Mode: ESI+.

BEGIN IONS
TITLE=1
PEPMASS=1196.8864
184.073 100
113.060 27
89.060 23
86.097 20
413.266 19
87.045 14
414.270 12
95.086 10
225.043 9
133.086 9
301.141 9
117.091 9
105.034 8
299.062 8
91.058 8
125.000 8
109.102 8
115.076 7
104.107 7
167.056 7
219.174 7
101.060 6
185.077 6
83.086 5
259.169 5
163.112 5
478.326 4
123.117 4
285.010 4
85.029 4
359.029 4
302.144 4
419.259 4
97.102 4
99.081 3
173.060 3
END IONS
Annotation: Small ions: 104.107 C5H14NO+, 89.060 C4H9O2+, 87.045 C4H7O2+, 86.097 C5H12N+, 83.086 C6H11+. Often a marker: 89.060 (polyethylene glycol unit); isomers are possible. RT = 53.4 min

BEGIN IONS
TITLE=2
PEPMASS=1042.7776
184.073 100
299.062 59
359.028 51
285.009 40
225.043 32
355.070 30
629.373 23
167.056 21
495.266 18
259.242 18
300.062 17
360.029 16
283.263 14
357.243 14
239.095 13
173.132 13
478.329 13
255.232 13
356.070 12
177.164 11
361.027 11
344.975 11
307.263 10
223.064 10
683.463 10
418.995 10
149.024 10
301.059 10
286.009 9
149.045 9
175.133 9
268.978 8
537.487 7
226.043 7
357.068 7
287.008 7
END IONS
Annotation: Reads as siloxane background ion. Estimated probability 0.95. RT = 53.4 min

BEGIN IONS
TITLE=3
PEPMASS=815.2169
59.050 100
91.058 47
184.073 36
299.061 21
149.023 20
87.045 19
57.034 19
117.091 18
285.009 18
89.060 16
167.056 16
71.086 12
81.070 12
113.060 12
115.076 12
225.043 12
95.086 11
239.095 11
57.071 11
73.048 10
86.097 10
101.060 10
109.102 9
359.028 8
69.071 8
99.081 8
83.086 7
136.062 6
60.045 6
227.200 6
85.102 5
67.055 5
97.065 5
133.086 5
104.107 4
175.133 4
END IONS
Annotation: Small ions: 89.060 C4H9O2+, 87.045 C4H7O2+, 86.097 C5H12N+, 85.102 C6H13+, 83.086 C6H11+, 71.086 C5H11+, 69.071 C5H9+, 67.055 C5H7+, 60.045 C2H6NO+, 59.050 C3H7O+, 57.071 C4H9+, 57.034 C3H5O+. Often a marker: 89.060 (polyethylene glycol unit); isomers are possible. RT = 53.4 min

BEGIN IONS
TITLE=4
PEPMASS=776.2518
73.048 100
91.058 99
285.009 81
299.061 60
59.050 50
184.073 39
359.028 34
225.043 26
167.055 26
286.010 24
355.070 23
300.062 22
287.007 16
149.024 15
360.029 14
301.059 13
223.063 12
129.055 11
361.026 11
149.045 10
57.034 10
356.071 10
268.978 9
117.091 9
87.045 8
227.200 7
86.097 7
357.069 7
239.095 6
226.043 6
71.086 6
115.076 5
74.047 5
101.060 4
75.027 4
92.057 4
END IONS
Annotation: Reads as siloxane background ion. Estimated probability 0.95. RT = 53.5 min

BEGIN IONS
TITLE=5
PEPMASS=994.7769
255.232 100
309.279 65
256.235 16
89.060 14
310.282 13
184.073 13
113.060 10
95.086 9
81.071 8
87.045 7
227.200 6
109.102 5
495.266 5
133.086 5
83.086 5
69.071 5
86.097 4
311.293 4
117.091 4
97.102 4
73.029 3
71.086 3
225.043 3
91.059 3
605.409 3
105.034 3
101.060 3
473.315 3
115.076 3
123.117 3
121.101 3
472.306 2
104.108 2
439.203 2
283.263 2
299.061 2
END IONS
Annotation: Small ions: 89.060 C4H9O2+, 87.045 C4H7O2+, 81.071 C6H9+. RT = 53.5 min

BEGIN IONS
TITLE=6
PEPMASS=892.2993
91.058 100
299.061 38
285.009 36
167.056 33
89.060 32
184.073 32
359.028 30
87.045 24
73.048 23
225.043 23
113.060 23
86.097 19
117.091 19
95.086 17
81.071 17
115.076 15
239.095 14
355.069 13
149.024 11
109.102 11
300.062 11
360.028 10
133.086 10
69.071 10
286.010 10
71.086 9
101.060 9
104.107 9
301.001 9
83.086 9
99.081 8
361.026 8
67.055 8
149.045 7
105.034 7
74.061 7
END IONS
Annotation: Reads as siloxane background ion. Estimated probability 0.95. RT = 53.5 min

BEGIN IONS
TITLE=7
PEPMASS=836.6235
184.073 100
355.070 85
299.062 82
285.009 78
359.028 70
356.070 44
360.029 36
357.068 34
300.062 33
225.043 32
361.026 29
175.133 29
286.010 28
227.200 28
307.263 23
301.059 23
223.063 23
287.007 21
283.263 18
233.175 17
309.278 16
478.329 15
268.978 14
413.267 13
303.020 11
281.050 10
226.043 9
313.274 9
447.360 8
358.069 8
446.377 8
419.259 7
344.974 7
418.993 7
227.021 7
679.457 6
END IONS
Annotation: Reads as siloxane background ion. Estimated probability 0.95. RT = 53.5 min

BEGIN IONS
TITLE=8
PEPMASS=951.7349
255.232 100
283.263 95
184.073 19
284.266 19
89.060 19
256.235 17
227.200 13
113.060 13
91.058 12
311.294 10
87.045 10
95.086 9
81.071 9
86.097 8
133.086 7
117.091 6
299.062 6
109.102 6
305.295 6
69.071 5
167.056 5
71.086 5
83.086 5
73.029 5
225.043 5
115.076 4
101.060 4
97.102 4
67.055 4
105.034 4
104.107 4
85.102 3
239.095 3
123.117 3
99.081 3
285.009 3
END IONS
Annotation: Small ions: 89.060 C4H9O2+, 87.045 C4H7O2+, 86.097 C5H12N+, 81.071 C6H9+, 71.086 C5H11+, 69.071 C5H9+. Often a marker: 89.060 (polyethylene glycol unit); isomers are possible. RT = 53.5 min

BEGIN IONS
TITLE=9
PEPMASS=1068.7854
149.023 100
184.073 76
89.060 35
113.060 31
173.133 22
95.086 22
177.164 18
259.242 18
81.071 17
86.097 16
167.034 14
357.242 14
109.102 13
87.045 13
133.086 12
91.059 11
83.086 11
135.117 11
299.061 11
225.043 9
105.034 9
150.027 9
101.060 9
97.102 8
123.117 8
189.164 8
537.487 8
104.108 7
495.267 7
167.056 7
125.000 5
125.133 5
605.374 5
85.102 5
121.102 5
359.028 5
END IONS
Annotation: Small ions: 125.133 C9H17+, 104.108 C5H14NO+, 97.102 C7H13+, 89.060 C4H9O2+, 87.045 C4H7O2+, 86.097 C5H12N+, 83.086 C6H11+, 81.071 C6H9+. Often a marker: 89.060 (polyethylene glycol unit); isomers are possible. RT = 53.6 min

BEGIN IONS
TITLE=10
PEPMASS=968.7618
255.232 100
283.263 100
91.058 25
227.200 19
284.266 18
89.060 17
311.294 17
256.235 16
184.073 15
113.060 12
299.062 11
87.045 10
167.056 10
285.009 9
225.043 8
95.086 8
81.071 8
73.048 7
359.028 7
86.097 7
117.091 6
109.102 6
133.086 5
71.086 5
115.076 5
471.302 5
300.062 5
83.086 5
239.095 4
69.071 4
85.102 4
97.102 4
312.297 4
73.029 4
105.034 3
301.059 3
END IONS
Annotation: Small ions: 89.060 C4H9O2+, 87.045 C4H7O2+, 86.097 C5H12N+, 81.071 C6H9+, 71.086 C5H11+. Often a marker: 89.060 (polyethylene glycol unit); isomers are possible. RT = 53.6 min

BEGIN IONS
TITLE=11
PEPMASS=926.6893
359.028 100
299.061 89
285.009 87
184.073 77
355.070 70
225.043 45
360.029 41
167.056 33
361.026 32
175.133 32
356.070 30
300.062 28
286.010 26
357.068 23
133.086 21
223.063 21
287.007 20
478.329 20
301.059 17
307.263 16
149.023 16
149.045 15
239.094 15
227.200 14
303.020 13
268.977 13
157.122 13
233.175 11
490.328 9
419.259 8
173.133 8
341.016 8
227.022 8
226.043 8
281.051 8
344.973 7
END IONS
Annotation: Reads as siloxane background ion. Estimated probability 0.95. RT = 53.6 min

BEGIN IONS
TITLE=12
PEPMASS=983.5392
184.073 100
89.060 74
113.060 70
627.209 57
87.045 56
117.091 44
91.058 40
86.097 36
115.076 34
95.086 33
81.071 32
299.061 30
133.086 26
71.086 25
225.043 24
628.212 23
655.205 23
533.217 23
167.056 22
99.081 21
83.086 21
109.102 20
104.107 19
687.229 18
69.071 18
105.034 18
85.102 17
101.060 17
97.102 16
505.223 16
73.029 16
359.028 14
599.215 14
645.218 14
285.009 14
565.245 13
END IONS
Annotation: Small ions: 104.107 C5H14NO+, 97.102 C7H13+, 89.060 C4H9O2+, 87.045 C4H7O2+, 86.097 C5H12N+, 85.102 C6H13+, 83.086 C6H11+, 81.071 C6H9+, 73.029 C3H5O2+, 71.086 C5H11+, 69.071 C5H9+. Often a marker: 104.107 (choline), 89.060 (polyethylene glycol unit); isomers are possible. RT = 53.6 min

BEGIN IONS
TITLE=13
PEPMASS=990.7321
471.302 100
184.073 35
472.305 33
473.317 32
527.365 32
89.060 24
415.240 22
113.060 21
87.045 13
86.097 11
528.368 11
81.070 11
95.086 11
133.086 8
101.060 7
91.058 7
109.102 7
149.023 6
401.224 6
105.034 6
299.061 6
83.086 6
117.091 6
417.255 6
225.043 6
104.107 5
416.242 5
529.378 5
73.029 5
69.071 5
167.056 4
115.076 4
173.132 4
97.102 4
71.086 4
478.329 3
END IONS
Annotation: Small ions: 104.107 C5H14NO+, 89.060 C4H9O2+, 87.045 C4H7O2+, 86.097 C5H12N+, 83.086 C6H11+, 81.070 C6H9+, 73.029 C3H5O2+. Often a marker: 89.060 (polyethylene glycol unit); isomers are possible. RT = 53.6 min

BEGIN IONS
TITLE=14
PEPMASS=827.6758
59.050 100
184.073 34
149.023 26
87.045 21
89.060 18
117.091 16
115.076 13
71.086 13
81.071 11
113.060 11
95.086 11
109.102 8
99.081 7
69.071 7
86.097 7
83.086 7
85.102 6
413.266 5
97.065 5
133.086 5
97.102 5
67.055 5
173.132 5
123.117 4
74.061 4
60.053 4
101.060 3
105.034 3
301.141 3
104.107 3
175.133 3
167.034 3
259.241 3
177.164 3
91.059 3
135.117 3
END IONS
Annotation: Small ions: 89.060 C4H9O2+, 87.045 C4H7O2+, 86.097 C5H12N+, 85.102 C6H13+, 83.086 C6H11+, 81.071 C6H9+, 71.086 C5H11+, 69.071 C5H9+, 59.050 C3H7O+. Often a marker: 89.060 (polyethylene glycol unit); isomers are possible. RT = 53.6 min

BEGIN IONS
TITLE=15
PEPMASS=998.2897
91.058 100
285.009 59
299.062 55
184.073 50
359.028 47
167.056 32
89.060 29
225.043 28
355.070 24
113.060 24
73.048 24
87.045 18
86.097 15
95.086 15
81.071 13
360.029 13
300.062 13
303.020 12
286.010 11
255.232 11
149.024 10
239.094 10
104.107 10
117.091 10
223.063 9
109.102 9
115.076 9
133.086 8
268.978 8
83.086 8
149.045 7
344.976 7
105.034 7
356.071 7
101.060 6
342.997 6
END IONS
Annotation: Small ions: 104.107 C5H14NO+, 89.060 C4H9O2+, 87.045 C4H7O2+, 86.097 C5H12N+, 83.086 C6H11+, 81.071 C6H9+. Often a marker: 89.060 (polyethylene glycol unit); isomers are possible. RT = 53.6 min

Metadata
Species: Theonella swinhoei
Instrument: Q Exactive
Strain: yellow chemotype
Title: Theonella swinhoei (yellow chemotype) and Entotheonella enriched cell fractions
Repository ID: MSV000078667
